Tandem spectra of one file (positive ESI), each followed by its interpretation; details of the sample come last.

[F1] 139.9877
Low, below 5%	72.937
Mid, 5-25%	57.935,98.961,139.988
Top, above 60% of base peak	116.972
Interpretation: Reads as inorganic or metal-containing ion. Estimated probability 0.80. RT = 630 s

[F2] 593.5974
Low, below 5%	52.031,67.063,75.977,148.018,212.113,566.426
Mid, 5-25%	311.313
High, 25-60%	309.325 [C20H41N2+],327.337 [C20H43N2O+]
Top, above 60% of base peak	310.309 [C20H40NO+]
Interpretation: Likely CCCCCCCCCCCCCCCCCC(=O)NCCNC(=O)CCCCCCCCCCCCCCCCC or a close isomer (C38H76N2O2, [M+H]+). Class: Fatty Acyls. Estimated probability 0.75. RT = 616 s.
Structure candidates for C38H76N2O2 [M+H]+, most likely first: 0.75 CCCCCCCCCCCCCCCCCC(=O)NCCNC(=O)CCCCCCCCCCCCCCCCC; 0.25 something else

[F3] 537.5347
Low, below 5%	50.924,101.894,123.907,171.997,333.139,395.167
Mid, 5-25%	299.305 [C18H39N2O+]
High, 25-60%	281.295 [C18H37N2+]
Top, above 60% of base peak	282.279 [C18H36NO+]
Interpretation: Likely N-[2-(hexadecanoylamino)ethyl]hexadecanamide, CCCCCCCCCCCCCCCC(=O)NCCNC(=O)CCCCCCCCCCCCCCC or a close isomer (C34H68N2O2, [M+H]+). Class: Fatty Acyls. Estimated probability 0.72. RT = 624 s.
Structure candidates for C34H68N2O2 [M+H]+, most likely first: 0.72 N-[2-(hexadecanoylamino)ethyl]hexadecanamide, CCCCCCCCCCCCCCCC(=O)NCCNC(=O)CCCCCCCCCCCCCCC; 0.04 2-hexyl-N-[2-(2-hexyldecanoylamino)ethyl]decanamide, CCCCCCCCC(CCCCCC)C(=O)NCCNC(=O)C(CCCCCC)CCCCCCCC; 0.24 something else

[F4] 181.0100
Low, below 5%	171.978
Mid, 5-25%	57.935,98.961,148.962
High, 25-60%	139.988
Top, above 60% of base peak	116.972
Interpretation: Reads as inorganic or metal-containing ion. Estimated probability 0.80. RT = 615 s

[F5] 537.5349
Low, below 5%	54.050,93.057,178.222
Mid, 5-25%	281.294 [C18H37N2+],299.307,430.741
Top, above 60% of base peak	282.278 [C18H36NO+]
Interpretation: Likely N-[2-(hexadecanoylamino)ethyl]hexadecanamide, CCCCCCCCCCCCCCCC(=O)NCCNC(=O)CCCCCCCCCCCCCCC or a close isomer (C34H68N2O2, [M+H]+). Class: Fatty Acyls. Estimated probability 0.72. RT = 634 s.
Structure candidates for C34H68N2O2 [M+H]+, most likely first: 0.72 N-[2-(hexadecanoylamino)ethyl]hexadecanamide, CCCCCCCCCCCCCCCC(=O)NCCNC(=O)CCCCCCCCCCCCCCC; 0.04 2-hexyl-N-[2-(2-hexyldecanoylamino)ethyl]decanamide, CCCCCCCCC(CCCCCC)C(=O)NCCNC(=O)C(CCCCCC)CCCCCCCC; 0.24 something else

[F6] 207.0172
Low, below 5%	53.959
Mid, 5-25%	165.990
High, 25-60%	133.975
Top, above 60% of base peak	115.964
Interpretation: Reads as inorganic or metal-containing ion. This scan alone may not settle the call. Estimated probability 0.78. RT = 620 s

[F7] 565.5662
Low, below 5%	71.086,73.076,109.979,431.881,454.450,565.569 [C36H73N2O2+ (precursor)]
Mid, 5-25%	283.283,299.304 [C18H39N2O+],311.313,327.337 [C20H43N2O+]
High, 25-60%	281.294 [C18H37N2+],309.326 [C20H41N2+]
Top, above 60% of base peak	282.278 [C18H36NO+],310.309 [C20H40NO+]
Interpretation: Likely N-[2-(hexadecanoylamino)ethyl]octadecanamide, CCCCCCCCCCCCCCCCCC(=O)NCCNC(=O)CCCCCCCCCCCCCCC or a close isomer (C36H72N2O2, [M+H]+). Class: Fatty Acyls. Estimated probability 0.73. RT = 634 s.
Structure candidates for C36H72N2O2 [M+H]+, most likely first: 0.73 N-[2-(hexadecanoylamino)ethyl]octadecanamide, CCCCCCCCCCCCCCCCCC(=O)NCCNC(=O)CCCCCCCCCCCCCCC; 0.27 something else

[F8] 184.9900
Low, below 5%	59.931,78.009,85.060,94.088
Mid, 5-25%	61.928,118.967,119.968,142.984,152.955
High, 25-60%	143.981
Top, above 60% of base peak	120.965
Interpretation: Reads as inorganic or metal-containing ion. Estimated probability 0.80. RT = 630 s

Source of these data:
Organism: Rattus
Mass spectrometer: Q Exactive
Preparation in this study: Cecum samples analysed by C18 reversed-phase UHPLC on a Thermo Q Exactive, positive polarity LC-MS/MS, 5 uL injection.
Material: cecum
Method: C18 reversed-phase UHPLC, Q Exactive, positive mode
Data set: SEED - Rat Cecum
Accession: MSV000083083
